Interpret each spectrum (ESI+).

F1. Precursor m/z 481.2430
237.1104:999[C11H18NaO4+] 479.2477:918 123.0414:683 179.0674:672[C8H12NaO3+] 158.9645:670 216.9225:657 90.9788:620[C3NaO2+] 163.0747:382 195.0975:382 80.9487:370 235.1325:356 221.1160:354 265.1021:351 251.0885:330[C11H16NaO5+]
Ion C23H38NaO9+, likely [M+Na]+ of C23H38O9; structure open. A better scan would help confirm this. Retention 724 s.

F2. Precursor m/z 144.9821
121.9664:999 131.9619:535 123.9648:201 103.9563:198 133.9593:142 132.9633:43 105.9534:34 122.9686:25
Reads as inorganic or metal-containing ion. Retention 727 s.

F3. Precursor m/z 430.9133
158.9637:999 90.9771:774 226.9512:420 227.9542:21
Reads as inorganic or metal-containing ion. Retention 730 s.

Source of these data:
Source given for the study: fish gut microbiome
Mass spectrometer: maXis
Study design: Gut microbiome cultures from fish were grown with seaweed and sampled at different times. The design compares early and late time points within experiments E3, E5 and E6, with extraction and resuspension blanks and a standard mix.
Material: gut microbiome culture with seaweed
Method: maXis LC-MS/MS
Study: Seaweed Digestion Cultures
